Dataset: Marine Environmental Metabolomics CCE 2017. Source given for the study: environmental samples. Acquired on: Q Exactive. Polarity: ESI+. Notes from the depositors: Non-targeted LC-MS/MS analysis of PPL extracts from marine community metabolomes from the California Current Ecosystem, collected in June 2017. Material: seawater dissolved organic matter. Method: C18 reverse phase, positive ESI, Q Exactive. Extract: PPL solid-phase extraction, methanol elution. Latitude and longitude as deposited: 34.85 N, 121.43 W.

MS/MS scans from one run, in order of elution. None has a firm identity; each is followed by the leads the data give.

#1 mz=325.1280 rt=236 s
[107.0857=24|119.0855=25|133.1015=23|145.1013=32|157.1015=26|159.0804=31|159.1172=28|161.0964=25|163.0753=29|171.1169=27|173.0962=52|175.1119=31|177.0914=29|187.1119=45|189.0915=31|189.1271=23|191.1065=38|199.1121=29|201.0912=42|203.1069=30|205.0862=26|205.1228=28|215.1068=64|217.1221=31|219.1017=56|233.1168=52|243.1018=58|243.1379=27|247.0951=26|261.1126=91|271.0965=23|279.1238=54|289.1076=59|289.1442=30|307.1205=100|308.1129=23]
Fragments with one fitting formula: 159.1172 C12H15+, 133.1015 C10H13+, 119.0855 C9H11+, 107.0857 C8H11+.

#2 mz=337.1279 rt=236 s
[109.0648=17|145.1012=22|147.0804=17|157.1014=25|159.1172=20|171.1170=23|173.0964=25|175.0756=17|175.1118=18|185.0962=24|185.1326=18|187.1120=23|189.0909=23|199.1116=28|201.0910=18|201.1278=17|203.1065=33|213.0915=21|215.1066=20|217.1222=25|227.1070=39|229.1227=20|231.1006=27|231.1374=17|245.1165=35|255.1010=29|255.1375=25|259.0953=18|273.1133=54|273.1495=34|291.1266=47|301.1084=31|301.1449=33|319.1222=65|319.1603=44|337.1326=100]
Fragments with one fitting formula: 171.1170 C13H15+, 159.1172 C12H15+, 109.0648 C7H9O+.

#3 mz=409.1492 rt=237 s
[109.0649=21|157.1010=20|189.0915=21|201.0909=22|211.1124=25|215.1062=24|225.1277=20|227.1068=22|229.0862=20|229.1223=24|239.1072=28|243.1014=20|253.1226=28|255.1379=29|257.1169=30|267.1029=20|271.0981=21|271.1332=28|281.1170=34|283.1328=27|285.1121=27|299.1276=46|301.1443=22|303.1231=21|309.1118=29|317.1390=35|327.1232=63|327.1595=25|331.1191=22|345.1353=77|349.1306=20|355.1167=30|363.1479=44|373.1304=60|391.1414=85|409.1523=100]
Fragments with one fitting formula: 109.0649 C7H9O+.

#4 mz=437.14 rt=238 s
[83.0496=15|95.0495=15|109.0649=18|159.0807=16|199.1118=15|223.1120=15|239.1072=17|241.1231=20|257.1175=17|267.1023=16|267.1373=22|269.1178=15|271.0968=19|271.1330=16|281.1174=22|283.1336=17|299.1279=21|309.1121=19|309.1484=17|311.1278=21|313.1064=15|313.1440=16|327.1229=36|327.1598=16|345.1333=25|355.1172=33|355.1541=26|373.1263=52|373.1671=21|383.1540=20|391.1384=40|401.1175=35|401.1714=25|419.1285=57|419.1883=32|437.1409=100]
Reads as metal adduct ion.

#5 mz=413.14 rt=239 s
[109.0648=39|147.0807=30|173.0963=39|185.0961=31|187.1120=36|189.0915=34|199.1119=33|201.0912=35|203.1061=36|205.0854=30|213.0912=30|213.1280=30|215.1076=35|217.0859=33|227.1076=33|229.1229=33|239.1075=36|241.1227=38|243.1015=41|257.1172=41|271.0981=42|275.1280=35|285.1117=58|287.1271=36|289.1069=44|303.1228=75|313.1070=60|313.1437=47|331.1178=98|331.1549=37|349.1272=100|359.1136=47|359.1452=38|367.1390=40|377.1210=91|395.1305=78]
Likely calcium adduct ion: CaC14H31NO8S+. A better scan would help confirm this.

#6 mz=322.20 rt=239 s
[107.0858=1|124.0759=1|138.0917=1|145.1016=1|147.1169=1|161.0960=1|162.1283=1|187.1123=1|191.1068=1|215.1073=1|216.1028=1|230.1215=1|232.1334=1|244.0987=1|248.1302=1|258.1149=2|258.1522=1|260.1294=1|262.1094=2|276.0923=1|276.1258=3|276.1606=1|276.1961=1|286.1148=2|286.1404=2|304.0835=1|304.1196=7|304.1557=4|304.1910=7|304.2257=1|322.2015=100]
Fragments with one fitting formula: 162.1283 C11H16N+, 147.1169 C11H15+, 138.0917 C8H12NO+, 124.0759 C7H10NO+, 107.0858 C8H11+.

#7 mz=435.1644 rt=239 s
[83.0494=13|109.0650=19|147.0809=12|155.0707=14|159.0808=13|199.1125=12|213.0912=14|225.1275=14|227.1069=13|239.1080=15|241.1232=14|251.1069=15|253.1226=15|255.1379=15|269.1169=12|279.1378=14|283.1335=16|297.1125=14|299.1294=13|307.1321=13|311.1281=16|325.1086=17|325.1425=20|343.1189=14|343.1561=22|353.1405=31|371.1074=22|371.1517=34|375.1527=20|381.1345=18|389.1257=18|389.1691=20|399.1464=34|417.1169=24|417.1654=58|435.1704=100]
Fragments with one fitting formula: 155.0707 C8H11O3+, 109.0650 C7H9O+, 83.0494 C5H7O+.

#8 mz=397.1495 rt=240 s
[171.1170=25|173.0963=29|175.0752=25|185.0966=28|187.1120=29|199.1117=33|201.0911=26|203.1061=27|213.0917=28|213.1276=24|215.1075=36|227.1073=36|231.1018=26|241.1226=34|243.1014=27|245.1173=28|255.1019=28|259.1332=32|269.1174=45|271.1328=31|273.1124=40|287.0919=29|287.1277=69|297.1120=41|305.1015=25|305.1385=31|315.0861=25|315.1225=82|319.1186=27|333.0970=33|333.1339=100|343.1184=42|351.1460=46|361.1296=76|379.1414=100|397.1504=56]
Fragments with one fitting formula: 171.1170 C13H15+.

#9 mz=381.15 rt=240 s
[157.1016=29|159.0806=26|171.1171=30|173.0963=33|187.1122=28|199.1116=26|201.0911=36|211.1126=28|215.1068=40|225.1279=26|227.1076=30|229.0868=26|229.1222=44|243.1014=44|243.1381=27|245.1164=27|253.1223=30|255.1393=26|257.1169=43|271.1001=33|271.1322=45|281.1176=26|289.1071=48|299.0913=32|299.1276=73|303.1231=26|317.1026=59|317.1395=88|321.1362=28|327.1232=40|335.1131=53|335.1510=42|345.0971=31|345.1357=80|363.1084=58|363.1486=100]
Likely calcium adduct ion: CaC14H31NO6S+.

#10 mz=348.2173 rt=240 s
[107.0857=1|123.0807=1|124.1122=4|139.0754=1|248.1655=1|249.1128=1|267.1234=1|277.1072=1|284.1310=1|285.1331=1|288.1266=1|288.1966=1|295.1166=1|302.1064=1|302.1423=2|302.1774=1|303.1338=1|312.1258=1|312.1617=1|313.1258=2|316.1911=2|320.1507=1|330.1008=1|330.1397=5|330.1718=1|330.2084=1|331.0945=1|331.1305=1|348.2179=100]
Fragments with one fitting formula: 124.1122 C8H14N+, 123.0807 C8H11O+, 107.0857 C8H11+.

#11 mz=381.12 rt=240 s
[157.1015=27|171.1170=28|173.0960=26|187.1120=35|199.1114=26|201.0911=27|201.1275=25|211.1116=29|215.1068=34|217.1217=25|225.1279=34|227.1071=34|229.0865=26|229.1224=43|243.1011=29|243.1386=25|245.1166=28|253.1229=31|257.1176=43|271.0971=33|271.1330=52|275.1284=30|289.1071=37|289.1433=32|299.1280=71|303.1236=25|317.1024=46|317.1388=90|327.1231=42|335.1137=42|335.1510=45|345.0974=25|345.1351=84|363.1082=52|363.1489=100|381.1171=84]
Fragments with one fitting formula: 171.1170 C13H15+.

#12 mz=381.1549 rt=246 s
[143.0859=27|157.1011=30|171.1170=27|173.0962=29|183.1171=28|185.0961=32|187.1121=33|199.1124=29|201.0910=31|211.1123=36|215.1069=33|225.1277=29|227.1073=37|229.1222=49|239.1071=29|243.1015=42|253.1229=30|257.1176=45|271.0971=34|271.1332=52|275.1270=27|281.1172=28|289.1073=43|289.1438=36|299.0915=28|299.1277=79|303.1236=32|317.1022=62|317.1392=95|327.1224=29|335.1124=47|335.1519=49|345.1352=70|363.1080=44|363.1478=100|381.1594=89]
Fragments with one fitting formula: 171.1170 C13H15+, 143.0859 C11H11+.

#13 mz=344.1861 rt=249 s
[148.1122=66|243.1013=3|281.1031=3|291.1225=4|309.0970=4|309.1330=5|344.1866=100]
Fragments with one fitting formula: 148.1122 C10H14N+.

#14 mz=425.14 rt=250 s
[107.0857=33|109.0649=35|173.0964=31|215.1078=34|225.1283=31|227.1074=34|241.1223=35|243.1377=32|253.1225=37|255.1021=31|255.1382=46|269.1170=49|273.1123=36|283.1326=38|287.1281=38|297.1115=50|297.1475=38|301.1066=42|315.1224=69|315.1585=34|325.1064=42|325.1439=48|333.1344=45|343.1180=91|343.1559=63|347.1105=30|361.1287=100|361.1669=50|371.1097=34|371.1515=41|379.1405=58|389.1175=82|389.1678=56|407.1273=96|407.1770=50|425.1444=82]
Likely calcium adduct ion: CaC15H31NO8S+. A better scan would help confirm this.

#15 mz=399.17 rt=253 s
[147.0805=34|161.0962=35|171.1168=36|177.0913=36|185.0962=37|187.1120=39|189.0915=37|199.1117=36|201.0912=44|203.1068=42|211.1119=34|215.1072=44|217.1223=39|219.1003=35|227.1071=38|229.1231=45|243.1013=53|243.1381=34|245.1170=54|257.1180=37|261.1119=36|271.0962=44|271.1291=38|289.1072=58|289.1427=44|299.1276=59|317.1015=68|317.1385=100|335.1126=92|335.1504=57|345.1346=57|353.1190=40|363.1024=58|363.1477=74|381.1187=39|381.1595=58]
Likely calcium adduct ion: CaC18H31O7+.

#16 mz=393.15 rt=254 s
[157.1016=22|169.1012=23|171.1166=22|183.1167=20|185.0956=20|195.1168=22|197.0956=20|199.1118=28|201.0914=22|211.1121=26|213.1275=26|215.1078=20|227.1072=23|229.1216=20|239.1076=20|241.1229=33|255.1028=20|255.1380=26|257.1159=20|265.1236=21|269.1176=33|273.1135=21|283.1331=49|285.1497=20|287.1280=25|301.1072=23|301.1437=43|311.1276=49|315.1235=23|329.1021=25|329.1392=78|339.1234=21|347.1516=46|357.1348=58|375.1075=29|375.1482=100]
Likely calcium adduct ion: CaC15H31NO6S+.
